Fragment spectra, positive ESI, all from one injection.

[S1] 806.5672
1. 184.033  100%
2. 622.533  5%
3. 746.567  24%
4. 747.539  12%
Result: Ion formula probably C46H81NO8P+. Retention 18.4 min.

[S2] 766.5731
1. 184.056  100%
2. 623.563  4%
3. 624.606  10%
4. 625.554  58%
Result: Ion formula probably C44H81NO7P+. Retention 18.4 min.

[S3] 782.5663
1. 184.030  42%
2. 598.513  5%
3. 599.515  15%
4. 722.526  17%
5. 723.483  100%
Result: Ion formula probably C44H81NO8P+. Retention 18.9 min.

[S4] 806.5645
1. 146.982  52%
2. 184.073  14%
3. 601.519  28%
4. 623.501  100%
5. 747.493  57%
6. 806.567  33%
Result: Probably PC 36:3, C44H82NO8P, as [M+Na]+. Confidence 0.84. Retention 19.0 min.
Annotated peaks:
- 806.567: C44H82NNaO8P+ precursor
- 747.493: C41H73NaO8P+ (C3H9N lost)
- 601.519: C39H69O4+
- 146.982: C2H5NaO4P+

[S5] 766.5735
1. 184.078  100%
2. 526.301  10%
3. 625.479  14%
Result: Ion formula probably C44H81NO7P+. A better scan would help confirm this. Some main peaks are unassigned, so the spectrum may be mixed. Retention 19.4 min.

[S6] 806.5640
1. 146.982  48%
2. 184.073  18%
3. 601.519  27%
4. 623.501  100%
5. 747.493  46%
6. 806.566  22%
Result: Ion formula probably C44H82NNaO8P+. Class: Glycerophospholipids. Confidence 0.74. Retention 19.4 min.
Annotated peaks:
- 806.566: C44H82NNaO8P+ precursor
- 747.493: C41H73NaO8P+ (C3H9N lost)
- 146.982: C2H5NaO4P+

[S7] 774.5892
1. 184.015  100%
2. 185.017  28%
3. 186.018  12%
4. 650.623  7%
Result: Ion formula probably C43H83NO8P+. Retention 19.4 min.

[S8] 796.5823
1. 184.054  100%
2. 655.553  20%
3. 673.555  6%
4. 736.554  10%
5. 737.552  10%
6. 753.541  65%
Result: Ion formula probably C45H83NO8P+. A better scan would help confirm this. Some main peaks are unassigned, so the spectrum may be mixed. Retention 19.6 min.

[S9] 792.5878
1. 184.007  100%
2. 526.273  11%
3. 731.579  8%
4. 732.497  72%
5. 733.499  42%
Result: Ion formula probably C46H83NO7P+. A better scan would help confirm this. Retention 19.7 min.

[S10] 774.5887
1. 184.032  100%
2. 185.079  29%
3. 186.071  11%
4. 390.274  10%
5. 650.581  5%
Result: Ion formula probably C46H80NO8+. A better scan would help confirm this. Retention 19.8 min.

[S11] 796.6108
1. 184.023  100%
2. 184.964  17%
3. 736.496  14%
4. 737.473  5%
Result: Ion formula probably C46H85NO7P+. The selected precursor is its M+2 isotope peak. Retention 19.8 min.

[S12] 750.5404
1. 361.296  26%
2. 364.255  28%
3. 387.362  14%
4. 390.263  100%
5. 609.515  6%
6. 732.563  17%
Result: Probably PE O-38:6, C43H76NO7P, as [M+H]+. A better scan would help confirm this. Confidence 0.73. Retention 20.1 min.
Annotated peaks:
- 390.263: C23H36NO4+
- 387.362: C27H47O+
- 361.296: C23H39NO2+•

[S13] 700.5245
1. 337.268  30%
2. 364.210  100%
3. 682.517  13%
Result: Ion formula probably C39H75NO7P+. Retention 20.3 min.

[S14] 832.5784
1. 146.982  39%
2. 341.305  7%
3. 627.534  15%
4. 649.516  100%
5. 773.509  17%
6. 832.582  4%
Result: Tentatively the lipid PC 38:4 (C46H84NO8P, [M+Na]+). Confidence 0.50. Retention 20.5 min.
Annotated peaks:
- 832.582: C46H84NNaO8P+ precursor
- 773.509: C43H75NaO8P+ (C3H9N lost)
- 341.305: C21H41O3+
- 146.982: C2H5NaO4P+

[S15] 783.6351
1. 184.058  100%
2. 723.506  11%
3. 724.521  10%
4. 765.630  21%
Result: The ion is C45H88N2O6P+. A better scan would help confirm this. Some main peaks are unassigned, so the spectrum may be mixed. Retention 20.5 min.

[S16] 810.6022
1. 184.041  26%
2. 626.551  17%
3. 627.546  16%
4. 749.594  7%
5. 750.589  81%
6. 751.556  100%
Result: Ion formula probably C46H85NO8P+. Retention 20.8 min.

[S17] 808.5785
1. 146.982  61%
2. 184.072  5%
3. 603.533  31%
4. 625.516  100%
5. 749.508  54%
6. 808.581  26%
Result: Ion formula probably C44H84NNaO8P+. Class: Glycerophospholipids. Confidence 0.64. Retention 20.8 min.
Annotated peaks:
- 808.581: C44H84NNaO8P+ precursor
- 749.508: C41H75NaO8P+ (C3H9N lost)
- 146.982: C2H5NaO4P+

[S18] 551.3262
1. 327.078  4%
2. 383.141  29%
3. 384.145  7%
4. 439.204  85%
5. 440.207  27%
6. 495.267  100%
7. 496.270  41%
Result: Likely formula C34H47O4P ([M+H]+, ion C34H48O4P+). Confidence 0.73. Retention 20.9 min.
Annotated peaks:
- 495.267: C30H40O4P+ (C4H8 lost)
- 439.204: C26H32O4P+
- 383.141: C22H24O4P+
- 327.078: C18H16O4P+
Possible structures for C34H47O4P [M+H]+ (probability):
- bis(2,4-ditert-butylphenyl) phenyl phosphate, CC(C)(C)c1ccc(OP(=O)(Oc2ccccc2)Oc2ccc(C(C)(C)C)cc2C(C)(C)C)c(C(C)(C)C)c1 (0.28)
- CC(C)(C)c1ccc(OP(=O)(Oc2ccc(C(C)(C)C)cc2)Oc2ccc(C(C)(C)C)cc2C(C)(C)C)cc1 (in silico) (0.03)
- none of these (0.69)

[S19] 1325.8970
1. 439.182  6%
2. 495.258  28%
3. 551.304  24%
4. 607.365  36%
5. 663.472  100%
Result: Ion formula probably C84H127O8P2+. This ion alone may not settle the call. Some main peaks are unassigned, so the spectrum may be mixed. Retention 20.9 min.

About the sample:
Organism or sample type: Homo sapiens
Study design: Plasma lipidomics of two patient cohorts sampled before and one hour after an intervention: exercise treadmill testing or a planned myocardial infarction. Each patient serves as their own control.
Material: plasma
Method: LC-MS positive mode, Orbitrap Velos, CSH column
Extract: modified Folch chloroform/methanol
Study: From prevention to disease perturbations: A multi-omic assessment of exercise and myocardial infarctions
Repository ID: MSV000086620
